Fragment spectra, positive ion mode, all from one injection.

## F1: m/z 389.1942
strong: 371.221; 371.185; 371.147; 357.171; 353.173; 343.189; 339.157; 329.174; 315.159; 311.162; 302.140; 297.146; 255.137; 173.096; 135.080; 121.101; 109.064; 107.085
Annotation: [M+H]+ of C22H28O6; best candidate, uncertain: Quassin, COC1=CC(C)C2CC3OC(=O)CC4C(C)=C(OC)C(=O)C(C2(C)C1=O)C34C. Observed at 454 s.
Fragment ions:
  107.085 C8H11+
  109.064 C7H9O+
  121.101 C9H13+
  135.080 C9H11O+
  173.096 C12H13O+
  255.137 C17H19O2+
  297.146 C19H21O3+
  311.162 C20H23O3+
  315.159 C19H23O4+
  329.174 C20H25O4+
  339.157 C21H23O4+
  343.189 C21H27O4+
  353.173 C22H25O4+
  371.185 C22H27O5+
Possible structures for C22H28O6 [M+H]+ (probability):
  Quassin, COC1=CC(C)C2CC3OC(=O)CC4C(C)=C(OC)C(=O)C(C2(C)C1=O)C34C, p=58%
  COC1=CC(C)C2CC3OC(=O)C=C4C(C)C5OCOC5C(C43C)C2(C)C1=O, p=14%
  COC1=CC(C)C2CC3OC(=O)CC4C(C)=C(CO)C(=O)C(C2(C)C1=O)C34C, p=6%
  not listed, p=22%

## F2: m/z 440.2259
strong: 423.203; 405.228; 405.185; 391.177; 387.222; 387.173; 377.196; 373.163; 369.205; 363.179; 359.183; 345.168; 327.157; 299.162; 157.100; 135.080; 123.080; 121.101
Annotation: Ion C22H34NO8+, likely [M+NH4]+ of C22H30O8; structure open. Observed at 446 s.
Fragment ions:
  121.101 C9H13+
  123.080 C8H11O+
  135.080 C9H11O+
  157.100 C12H13+
  327.157 C20H23O4+
  345.168 C20H25O5+
  359.183 C21H27O5+
  363.179 C20H27O6+
  373.163 C21H25O6+

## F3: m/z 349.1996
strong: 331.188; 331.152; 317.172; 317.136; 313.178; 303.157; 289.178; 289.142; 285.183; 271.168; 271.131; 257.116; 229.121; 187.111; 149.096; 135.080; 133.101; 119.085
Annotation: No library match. No formula scored well. Losses from the precursor: H2O to 331.188, 2 H2O to 313.178, C2H4O2 to 289.178, CH2O2 + H2O to 285.183. By mass alone: 149.096 C10H13O+, 135.080 C9H11O+, 133.101 C10H13+, 119.085 C9H11+. Observed at 461 s.

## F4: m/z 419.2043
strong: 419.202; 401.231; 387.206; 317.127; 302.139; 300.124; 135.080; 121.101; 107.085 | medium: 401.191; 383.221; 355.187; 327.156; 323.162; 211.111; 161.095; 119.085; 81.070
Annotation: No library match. No formula scored well. By mass alone: 135.080 C9H11O+, 121.101 C9H13+, 119.085 C9H11+, 107.085 C8H11+, 81.070 C6H9+. Observed at 459 s.

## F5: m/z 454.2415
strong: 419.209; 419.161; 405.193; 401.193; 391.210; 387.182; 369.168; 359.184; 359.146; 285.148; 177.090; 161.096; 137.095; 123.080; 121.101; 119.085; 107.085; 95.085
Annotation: Ion C23H36NO8+, likely [M+NH4]+ of C23H32O8; structure open. Observed at 443 s.
Fragment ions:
  95.085 C7H11+
  107.085 C8H11+
  119.085 C9H11+
  121.101 C9H13+
  123.080 C8H11O+
  137.095 C9H13O+
  161.096 C11H13O+
  177.090 C11H13O2+
  359.184 C21H27O5+
  369.168 C22H25O5+
  391.210 C22H31O6+
  401.193 C23H29O6+

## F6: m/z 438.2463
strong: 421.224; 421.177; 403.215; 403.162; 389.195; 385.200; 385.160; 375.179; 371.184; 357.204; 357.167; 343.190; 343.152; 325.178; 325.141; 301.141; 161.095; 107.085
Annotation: Ion C23H36NO7+, likely [M+NH4]+ of C23H32O7; structure open. Observed at 451 s.
Fragment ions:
  107.085 C8H11+
  161.095 C11H13O+
  325.141 C20H21O4+
  325.178 C21H25O3+
  343.152 C20H23O5+
  343.190 C21H27O4+
  357.204 C22H29O4+
  371.184 C22H27O5+
  375.179 C21H27O6+
  385.200 C23H29O5+
  389.195 C22H29O6+

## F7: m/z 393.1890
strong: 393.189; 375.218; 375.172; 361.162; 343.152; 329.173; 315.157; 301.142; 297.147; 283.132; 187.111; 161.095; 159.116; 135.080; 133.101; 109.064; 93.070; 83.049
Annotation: Ion C21H29O7+, likely [M+H]+ of C21H28O7; structure open. Observed at 449 s.
Fragment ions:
  83.049 C5H7O+
  93.070 C7H9+
  109.064 C7H9O+
  133.101 C10H13+
  135.080 C9H11O+
  159.116 C12H15+
  161.095 C11H13O+
  187.111 C13H15O+
  283.132 C18H19O3+
  297.147 C19H21O3+
  301.142 C18H21O4+
  315.157 C19H23O4+
  329.173 C20H25O4+
  343.152 C20H23O5+
  361.162 C20H25O6+
  393.189 precursor

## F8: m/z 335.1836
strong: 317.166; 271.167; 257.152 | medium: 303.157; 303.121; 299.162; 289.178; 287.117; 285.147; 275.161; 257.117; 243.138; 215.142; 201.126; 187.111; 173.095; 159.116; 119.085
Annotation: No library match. No formula scored well. Losses from the precursor: CH4O to 303.157, 2 H2O to 299.162, CH2O2 to 289.178, CH2O2 + H2O to 271.167. By mass alone: 159.116 C12H15+, 119.085 C9H11+. Observed at 450 s.

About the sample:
Source given for the study: environmental samples
Instrument: Q Exactive
This injection: method: C18 reverse phase, positive mode, Q Exactive; material: soil dissolved organic matter; extract: solid phase extraction (PPL), methanol
Title: Soil DOM
Tags: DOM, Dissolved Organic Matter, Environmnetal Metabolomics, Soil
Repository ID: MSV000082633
